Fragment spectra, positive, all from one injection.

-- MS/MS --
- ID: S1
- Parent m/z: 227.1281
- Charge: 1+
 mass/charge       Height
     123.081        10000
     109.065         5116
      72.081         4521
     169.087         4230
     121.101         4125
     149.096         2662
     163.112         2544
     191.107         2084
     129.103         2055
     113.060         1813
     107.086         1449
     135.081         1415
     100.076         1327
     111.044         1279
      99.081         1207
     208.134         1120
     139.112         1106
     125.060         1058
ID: Mass differences fit 2 H2O to 191.107, CH2O2 + H2O to 163.112. Fragments with one fitting formula: 169.087 C9H13O3+, 163.112 C11H15O+, 149.096 C10H13O+, 139.112 C9H15O+, 135.081 C9H11O+, 125.060 C7H9O2+, 121.101 C9H13+, 113.060 C6H9O2+, 111.044 C6H7O2+, 109.065 C7H9O+, 107.086 C8H11+, 99.081 C6H11O+, 72.081 C4H10N+. No formula scored well. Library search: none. RT = 3.1 min

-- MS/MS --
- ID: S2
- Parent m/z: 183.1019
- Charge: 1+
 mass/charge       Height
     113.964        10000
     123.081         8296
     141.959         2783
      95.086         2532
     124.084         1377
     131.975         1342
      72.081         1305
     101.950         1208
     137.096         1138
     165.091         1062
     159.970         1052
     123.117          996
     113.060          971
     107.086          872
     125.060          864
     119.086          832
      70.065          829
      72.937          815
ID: Likely formula C10H14O3 ([M+H]+, ion C10H15O3+). Some main peaks are unassigned, so the spectrum may be mixed. RT = 3.2 min

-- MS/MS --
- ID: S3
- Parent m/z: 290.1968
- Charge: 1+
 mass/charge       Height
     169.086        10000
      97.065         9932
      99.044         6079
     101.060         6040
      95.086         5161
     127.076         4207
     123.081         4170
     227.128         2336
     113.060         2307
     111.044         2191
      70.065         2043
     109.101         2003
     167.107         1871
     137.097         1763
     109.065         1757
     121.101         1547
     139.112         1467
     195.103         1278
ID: Ion formula C14H28NO5+; adduct and structure open. (p = 0.95). RT = 3.1 min.
Peak formulas, by exact mass: m/z 227.128 C12H19O4+ (loss of C2H9NO) | m/z 195.103 C11H15O3+ (loss of C3H13NO2) | m/z 139.112 C9H15O+ | m/z 137.097 C9H13O+ | m/z 127.076 C7H11O2+ | m/z 121.101 C9H13+ | m/z 113.060 C6H9O2+ | m/z 111.044 C6H7O2+ | m/z 109.101 C8H13+ | m/z 109.065 C7H9O+ | m/z 101.060 C5H9O2+ | m/z 99.044 C5H7O2+ | m/z 97.065 C6H9O+ | m/z 95.086 C7H11+

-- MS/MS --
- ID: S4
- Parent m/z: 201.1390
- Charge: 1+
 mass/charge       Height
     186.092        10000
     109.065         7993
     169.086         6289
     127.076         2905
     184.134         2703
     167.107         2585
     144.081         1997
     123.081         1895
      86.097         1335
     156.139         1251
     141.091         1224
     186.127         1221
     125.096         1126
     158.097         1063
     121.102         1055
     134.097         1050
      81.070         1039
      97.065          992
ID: Ion formula probably C13H17N2+. This scan alone may not settle the call. Some main peaks are unassigned, so the spectrum may be mixed. RT = 2.9 min

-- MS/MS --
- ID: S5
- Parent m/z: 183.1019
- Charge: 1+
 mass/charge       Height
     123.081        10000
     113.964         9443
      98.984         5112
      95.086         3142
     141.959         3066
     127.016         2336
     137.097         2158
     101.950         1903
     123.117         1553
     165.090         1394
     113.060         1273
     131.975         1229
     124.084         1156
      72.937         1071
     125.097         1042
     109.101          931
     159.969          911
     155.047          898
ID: Likely formula C10H14O3 ([M+H]+, ion C10H15O3+). Some main peaks are unassigned, so the spectrum may be mixed. RT = 3.1 min

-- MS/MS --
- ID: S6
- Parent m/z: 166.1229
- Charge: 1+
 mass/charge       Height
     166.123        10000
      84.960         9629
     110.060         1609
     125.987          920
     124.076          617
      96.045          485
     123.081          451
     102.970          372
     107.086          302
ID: Ion formula probably C10H16NO+. RT = 3.4 min

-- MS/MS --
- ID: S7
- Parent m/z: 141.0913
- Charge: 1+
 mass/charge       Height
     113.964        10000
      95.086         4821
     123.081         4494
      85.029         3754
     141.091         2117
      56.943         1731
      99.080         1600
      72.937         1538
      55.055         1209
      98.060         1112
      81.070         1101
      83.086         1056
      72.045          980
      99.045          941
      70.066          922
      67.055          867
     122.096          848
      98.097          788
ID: Likely formula C8H12O2 ([M+H]+, ion C8H13O2+). (p = 0.87). RT = 3.0 min.
Possible structures for C8H12O2 [M+H]+ (probability): 6-methylhept-5-ene-2,4-dione, CC(=O)CC(=O)C=C(C)C: 0.18 | Dimedone, CC1(C)CC(=O)CC(=O)C1: 0.10 | 2,2,6-trimethyl-3H-pyran-4-one, CC1=CC(=O)CC(C)(C)O1: 0.07 | not listed: 0.65
Peak formulas, by exact mass: m/z 141.091 C8H13O2+ precursor | m/z 99.080 C6H11O+ (loss of C2H2O) | m/z 99.045 C5H7O2+ (loss of C3H6) | m/z 95.086 C7H11+ (loss of CH2O2) | m/z 85.029 C4H5O2+ (loss of C4H8) | m/z 83.086 C6H11+ (loss of C2H2O2) | m/z 81.070 C6H9+ (loss of C2H4O2) | m/z 67.055 C5H7+ (loss of C3H6O2) | m/z 55.055 C4H7+ (loss of C4H6O2)

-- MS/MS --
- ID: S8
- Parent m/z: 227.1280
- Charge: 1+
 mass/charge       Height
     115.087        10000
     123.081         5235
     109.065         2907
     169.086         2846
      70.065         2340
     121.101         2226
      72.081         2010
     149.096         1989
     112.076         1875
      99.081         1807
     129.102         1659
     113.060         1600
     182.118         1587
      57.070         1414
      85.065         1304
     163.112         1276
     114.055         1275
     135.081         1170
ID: Mass differences fit CH2O2 + H2O to 163.112. Fragments with one fitting formula: 169.086 C9H13O3+, 163.112 C11H15O+, 149.096 C10H13O+, 135.081 C9H11O+, 121.101 C9H13+, 113.060 C6H9O2+, 109.065 C7H9O+, 99.081 C6H11O+, 85.065 C5H9O+, 72.081 C4H10N+, 70.065 C4H8N+, 57.070 C4H9+. No formula scored well. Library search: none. RT = 3.0 min

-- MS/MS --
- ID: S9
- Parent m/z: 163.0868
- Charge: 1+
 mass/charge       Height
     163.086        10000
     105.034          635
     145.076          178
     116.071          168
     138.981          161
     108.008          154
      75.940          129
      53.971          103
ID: Likely formula C9H10N2O ([M+H]+, ion C9H11N2O+). (p = 0.86). RT = 3.0 min.
Peak formulas, by exact mass: m/z 163.086 C9H11N2O+ precursor | m/z 145.076 C9H9N2+ (loss of H2O) | m/z 105.034 C7H5O+ (loss of C2H6N2)

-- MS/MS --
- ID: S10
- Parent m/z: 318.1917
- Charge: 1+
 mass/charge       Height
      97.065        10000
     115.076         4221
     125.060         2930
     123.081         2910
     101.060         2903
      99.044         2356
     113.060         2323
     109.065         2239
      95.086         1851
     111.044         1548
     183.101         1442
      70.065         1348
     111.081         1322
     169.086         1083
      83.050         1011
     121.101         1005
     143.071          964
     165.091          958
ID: Likely formula C15H24O6 ([M+NH4]+, ion C15H28NO6+). (p = 0.80). RT = 3.1 min.
Peak formulas, by exact mass: m/z 183.101 C10H15O3+ | m/z 169.086 C9H13O3+ | m/z 165.091 C10H13O2+ | m/z 143.071 C7H11O3+ | m/z 125.060 C7H9O2+ | m/z 121.101 C9H13+ | m/z 115.076 C6H11O2+ | m/z 113.060 C6H9O2+ | m/z 111.081 C7H11O+ | m/z 111.044 C6H7O2+ | m/z 109.065 C7H9O+ | m/z 101.060 C5H9O2+ | m/z 99.044 C5H7O2+ | m/z 97.065 C6H9O+ | m/z 95.086 C7H11+ | m/z 83.050 C5H7O+

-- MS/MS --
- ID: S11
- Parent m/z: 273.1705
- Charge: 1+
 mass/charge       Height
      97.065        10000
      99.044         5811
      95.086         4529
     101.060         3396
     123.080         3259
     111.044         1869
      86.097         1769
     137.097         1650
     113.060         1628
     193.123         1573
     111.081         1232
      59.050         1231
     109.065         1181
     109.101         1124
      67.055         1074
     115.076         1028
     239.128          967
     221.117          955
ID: Fragments with one fitting formula: 137.097 C9H13O+, 115.076 C6H11O2+, 113.060 C6H9O2+, 111.081 C7H11O+, 111.044 C6H7O2+, 109.101 C8H13+, 109.065 C7H9O+, 101.060 C5H9O2+, 99.044 C5H7O2+, 97.065 C6H9O+, 95.086 C7H11+, 86.097 C5H12N+, 67.055 C5H7+, 59.050 C3H7O+. No formula scored well. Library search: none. RT = 3.2 min

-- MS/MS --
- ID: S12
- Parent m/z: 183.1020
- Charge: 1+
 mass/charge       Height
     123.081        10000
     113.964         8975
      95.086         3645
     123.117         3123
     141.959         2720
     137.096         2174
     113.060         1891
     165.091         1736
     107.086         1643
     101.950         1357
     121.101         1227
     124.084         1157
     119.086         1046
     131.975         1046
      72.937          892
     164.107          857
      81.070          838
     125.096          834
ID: Likely formula C10H14O3 ([M+H]+, ion C10H15O3+). (p = 0.81). RT = 3.0 min.
Peak formulas, by exact mass: m/z 165.091 C10H13O2+ (loss of H2O) | m/z 137.096 C9H13O+ (loss of CH2O2) | m/z 125.096 C8H13O+ (loss of C2H2O2) | m/z 121.101 C9H13+ (loss of CH2O3) | m/z 119.086 C9H11+ (loss of CH2O2 + H2O) | m/z 113.060 C6H9O2+ (loss of C4H6O) | m/z 107.086 C8H11+ (loss of C2H4O3) | m/z 95.086 C7H11+ (loss of C3H4O3) | m/z 81.070 C6H9+

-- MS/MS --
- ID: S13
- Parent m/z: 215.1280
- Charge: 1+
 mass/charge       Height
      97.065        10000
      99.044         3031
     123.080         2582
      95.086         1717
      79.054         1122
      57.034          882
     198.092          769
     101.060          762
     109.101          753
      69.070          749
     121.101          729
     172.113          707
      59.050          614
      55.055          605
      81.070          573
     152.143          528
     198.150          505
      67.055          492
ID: Likely formula C11H18O4 ([M+H]+, ion C11H19O4+). (p = 0.72). RT = 3.3 min.
Peak formulas, by exact mass: m/z 121.101 C9H13+ (loss of C2H6O4) | m/z 109.101 C8H13+ | m/z 101.060 C5H9O2+ | m/z 99.044 C5H7O2+ | m/z 97.065 C6H9O+ | m/z 95.086 C7H11+ | m/z 81.070 C6H9+ | m/z 79.054 C6H7+ | m/z 69.070 C5H9+ | m/z 67.055 C5H7+ | m/z 59.050 C3H7O+ | m/z 57.034 C3H5O+ | m/z 55.055 C4H7+

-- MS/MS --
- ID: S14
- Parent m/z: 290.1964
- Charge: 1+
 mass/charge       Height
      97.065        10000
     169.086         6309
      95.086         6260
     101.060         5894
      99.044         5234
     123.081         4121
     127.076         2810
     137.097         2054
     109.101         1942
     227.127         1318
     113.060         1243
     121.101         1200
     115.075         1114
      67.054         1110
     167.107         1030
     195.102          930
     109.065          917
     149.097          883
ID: Likely formula C14H24O5 ([M+NH4]+, ion C14H28NO5+). (p = 0.88). RT = 3.2 min.
Peak formulas, by exact mass: m/z 227.127 C12H19O4+ (loss of C2H9NO) | m/z 195.102 C11H15O3+ (loss of C3H13NO2) | m/z 149.097 C10H13O+ | m/z 137.097 C9H13O+ | m/z 127.076 C7H11O2+ | m/z 121.101 C9H13+ | m/z 115.075 C6H11O2+ | m/z 113.060 C6H9O2+ | m/z 109.101 C8H13+ | m/z 109.065 C7H9O+ | m/z 101.060 C5H9O2+ | m/z 99.044 C5H7O2+ | m/z 97.065 C6H9O+ | m/z 95.086 C7H11+ | m/z 67.054 C5H7+

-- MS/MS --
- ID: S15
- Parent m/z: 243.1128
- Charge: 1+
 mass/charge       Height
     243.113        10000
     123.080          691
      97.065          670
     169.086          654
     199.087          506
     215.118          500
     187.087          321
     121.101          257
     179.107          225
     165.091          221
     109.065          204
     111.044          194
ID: Ion formula probably C14H15N2O2+. (p = 0.77). RT = 3.1 min.
Peak formulas, by exact mass: m/z 243.113 C14H15N2O2+ precursor | m/z 215.118 C13H15N2O+ (loss of CO) | m/z 199.087 C12H11N2O+ (loss of C2H4O) | m/z 187.087 C11H11N2O+ (loss of C3H4O) | m/z 165.091 C10H13O2+ (loss of C4H2N2) | m/z 111.044 C6H7O2+ | m/z 109.065 C7H9O+ | m/z 97.065 C6H9O+

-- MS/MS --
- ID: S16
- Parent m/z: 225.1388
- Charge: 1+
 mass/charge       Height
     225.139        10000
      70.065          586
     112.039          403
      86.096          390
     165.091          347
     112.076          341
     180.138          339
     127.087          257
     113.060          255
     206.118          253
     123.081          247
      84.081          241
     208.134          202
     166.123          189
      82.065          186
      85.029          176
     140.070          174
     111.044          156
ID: Fragments with one fitting formula: 86.096 C5H12N+. No formula scored well. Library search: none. RT = 3.2 min

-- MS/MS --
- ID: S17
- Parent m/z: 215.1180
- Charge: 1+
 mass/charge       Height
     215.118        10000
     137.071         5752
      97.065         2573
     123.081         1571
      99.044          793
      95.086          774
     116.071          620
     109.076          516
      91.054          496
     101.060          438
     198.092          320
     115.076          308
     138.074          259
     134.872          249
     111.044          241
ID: [M+H]+ of C13H14N2O; a weak lead is Butrepyrazinone, Cc1nc(Cc2ccccc2)c(=O)[nH]c1C or something close to it. (p = 0.51). RT = 3.4 min.
Possible structures for C13H14N2O [M+H]+ (probability): Butrepyrazinone, Cc1nc(Cc2ccccc2)c(=O)[nH]c1C: 0.39 | 5-benzyl-4,6-dimethyl-1H-pyrimidin-2-one, Cc1nc(=O)[nH]c(C)c1Cc1ccccc1: 0.04 | not listed: 0.57
Peak formulas, by exact mass: m/z 215.118 C13H15N2O+ precursor | m/z 198.092 C13H12NO+ (loss of NH3) | m/z 137.071 C7H9N2O+ (loss of C6H6) | m/z 109.076 C6H9N2+ | m/z 97.065 C6H9O+ | m/z 95.086 C7H11+ | m/z 91.054 C7H7+

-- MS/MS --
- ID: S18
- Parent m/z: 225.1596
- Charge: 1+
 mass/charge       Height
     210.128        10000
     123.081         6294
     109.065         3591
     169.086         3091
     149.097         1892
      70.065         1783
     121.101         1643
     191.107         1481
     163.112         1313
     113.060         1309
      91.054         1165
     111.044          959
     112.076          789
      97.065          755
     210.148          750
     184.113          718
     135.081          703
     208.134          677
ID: Likely formula C12H20N2O2 ([M+H]+, ion C12H21N2O2+). Class: Carboxylic acids and derivatives. This scan alone may not settle the call. (p = 0.84). RT = 3.2 min.
Peak formulas, by exact mass: m/z 208.134 C12H18NO2+ (loss of NH3) | m/z 163.112 C11H15O+ (loss of CH6N2O) | m/z 149.097 C10H13O+ (loss of C2H8N2O) | m/z 135.081 C9H11O+ (loss of C3H10N2O) | m/z 121.101 C9H13+ | m/z 113.060 C6H9O2+ | m/z 112.076 C6H10NO+ | m/z 111.044 C6H7O2+ | m/z 109.065 C7H9O+ | m/z 97.065 C6H9O+ | m/z 91.054 C7H7+ | m/z 70.065 C4H8N+

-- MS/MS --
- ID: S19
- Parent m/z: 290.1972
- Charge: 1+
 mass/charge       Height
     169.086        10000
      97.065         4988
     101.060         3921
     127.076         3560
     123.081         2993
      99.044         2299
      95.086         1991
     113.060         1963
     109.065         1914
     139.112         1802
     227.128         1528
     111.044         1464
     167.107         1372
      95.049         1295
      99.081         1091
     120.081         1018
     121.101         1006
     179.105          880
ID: Likely formula C14H24O5 ([M+NH4]+, ion C14H28NO5+). (p = 0.90). RT = 3.3 min.
Peak formulas, by exact mass: m/z 227.128 C12H19O4+ (loss of C2H9NO) | m/z 139.112 C9H15O+ | m/z 127.076 C7H11O2+ | m/z 121.101 C9H13+ | m/z 113.060 C6H9O2+ | m/z 111.044 C6H7O2+ | m/z 109.065 C7H9O+ | m/z 101.060 C5H9O2+ | m/z 99.081 C6H11O+ | m/z 99.044 C5H7O2+ | m/z 97.065 C6H9O+ | m/z 95.086 C7H11+ | m/z 95.049 C6H7O+

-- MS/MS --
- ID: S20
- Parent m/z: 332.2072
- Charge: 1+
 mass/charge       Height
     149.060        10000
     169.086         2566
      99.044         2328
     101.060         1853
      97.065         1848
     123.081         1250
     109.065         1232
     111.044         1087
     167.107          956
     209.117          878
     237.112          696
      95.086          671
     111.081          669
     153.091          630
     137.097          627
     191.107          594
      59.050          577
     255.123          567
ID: Likely formula C16H26O6 ([M+NH4]+, ion C16H30NO6+). This scan alone may not settle the call. (p = 0.82). RT = 3.2 min.
Peak formulas, by exact mass: m/z 255.123 C13H19O5+ (loss of C3H11NO) | m/z 237.112 C13H17O4+ (loss of C3H13NO2) | m/z 169.086 C9H13O3+ | m/z 167.107 C10H15O2+ | m/z 153.091 C9H13O2+ | m/z 149.060 C9H9O2+ | m/z 137.097 C9H13O+ | m/z 111.081 C7H11O+ | m/z 111.044 C6H7O2+ | m/z 109.065 C7H9O+ | m/z 101.060 C5H9O2+ | m/z 99.044 C5H7O2+ | m/z 97.065 C6H9O+ | m/z 95.086 C7H11+ | m/z 59.050 C3H7O+

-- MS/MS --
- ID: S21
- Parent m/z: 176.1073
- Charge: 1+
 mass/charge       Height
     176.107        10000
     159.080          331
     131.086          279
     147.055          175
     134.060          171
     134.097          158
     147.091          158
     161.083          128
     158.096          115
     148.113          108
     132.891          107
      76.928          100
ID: Likely formula C11H13NO ([M+H]+, ion C11H14NO+). (p = 0.86). RT = 3.4 min.
Possible structures for C11H13NO [M+H]+ (probability): 2,2-dimethylchromen-7-amine, CC1(C)C=Cc2ccc(N)cc2O1: 0.15 | 2-(1-aminoethyl)-1H-inden-4-ol, CC(N)C1=Cc2c(O)cccc2C1: 0.03 | not listed: 0.82
Peak formulas, by exact mass: m/z 176.107 C11H14NO+ precursor | m/z 161.083 C10H11NO+• | m/z 158.096 C11H12N+ (loss of H2O) | m/z 148.113 C10H14N+ (loss of CO) | m/z 134.097 C9H12N+ (loss of C2H2O) | m/z 134.060 C8H8NO+ (loss of C3H6) | m/z 131.086 C10H11+ (loss of CH3NO)

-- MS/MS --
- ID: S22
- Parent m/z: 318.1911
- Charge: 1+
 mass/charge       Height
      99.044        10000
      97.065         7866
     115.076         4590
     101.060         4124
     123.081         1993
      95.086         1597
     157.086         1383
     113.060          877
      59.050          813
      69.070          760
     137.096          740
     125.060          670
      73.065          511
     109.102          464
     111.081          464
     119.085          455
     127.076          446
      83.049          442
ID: Likely formula C15H24O6 ([M+NH4]+, ion C15H28NO6+). (p = 0.90). RT = 3.4 min.
Possible structures for C15H24O6 [M+NH4]+ (probability): CC=COC1C(C2COC(C)(C)O2)OC2OC(C)(C)OC21: 0.11 | not listed: 0.89
Peak formulas, by exact mass: m/z 157.086 C8H13O3+ | m/z 137.096 C9H13O+ | m/z 127.076 C7H11O2+ | m/z 125.060 C7H9O2+ | m/z 119.085 C9H11+ | m/z 115.076 C6H11O2+ | m/z 113.060 C6H9O2+ | m/z 111.081 C7H11O+ | m/z 109.102 C8H13+ | m/z 101.060 C5H9O2+ | m/z 99.044 C5H7O2+ | m/z 97.065 C6H9O+ | m/z 95.086 C7H11+ | m/z 83.049 C5H7O+ | m/z 73.065 C4H9O+ | m/z 69.070 C5H9+ | m/z 59.050 C3H7O+

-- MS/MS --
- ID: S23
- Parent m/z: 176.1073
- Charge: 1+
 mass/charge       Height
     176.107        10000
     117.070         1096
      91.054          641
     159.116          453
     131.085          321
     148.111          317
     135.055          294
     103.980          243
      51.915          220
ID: Likely formula C11H13NO ([M+H]+, ion C11H14NO+). This scan alone may not settle the call. (p = 0.76). RT = 3.4 min.
Peak formulas, by exact mass: m/z 176.107 C11H14NO+ precursor | m/z 148.111 C10H14N+ (loss of CO) | m/z 131.085 C10H11+ (loss of CH3NO) | m/z 117.070 C9H9+ (loss of C2H5NO) | m/z 91.054 C7H7+ (loss of C4H7NO)

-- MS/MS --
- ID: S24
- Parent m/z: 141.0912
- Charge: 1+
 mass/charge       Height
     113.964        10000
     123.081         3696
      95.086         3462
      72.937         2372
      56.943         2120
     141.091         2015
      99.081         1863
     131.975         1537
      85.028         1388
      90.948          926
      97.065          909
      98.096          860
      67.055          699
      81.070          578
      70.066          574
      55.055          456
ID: Likely formula C8H12O2 ([M+H]+, ion C8H13O2+). Some main peaks are unassigned, so the spectrum may be mixed. RT = 3.3 min

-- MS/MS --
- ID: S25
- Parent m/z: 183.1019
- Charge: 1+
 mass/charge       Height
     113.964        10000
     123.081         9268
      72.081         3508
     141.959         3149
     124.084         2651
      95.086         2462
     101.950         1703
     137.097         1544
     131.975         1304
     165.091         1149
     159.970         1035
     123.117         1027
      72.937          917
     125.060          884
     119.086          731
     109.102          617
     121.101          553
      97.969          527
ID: Likely formula C10H14O3 ([M+H]+, ion C10H15O3+). Some main peaks are unassigned, so the spectrum may be mixed. RT = 3.4 min

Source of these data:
Source: Homo sapiens
Mass spectrometer: Q Exactive
Treatment: peroxymonosulfate bleaching
Method: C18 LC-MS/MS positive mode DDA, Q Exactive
Material: tooth crown (enamel and dentin)
Dataset: phase 3 300 human teeth samples
MassIVE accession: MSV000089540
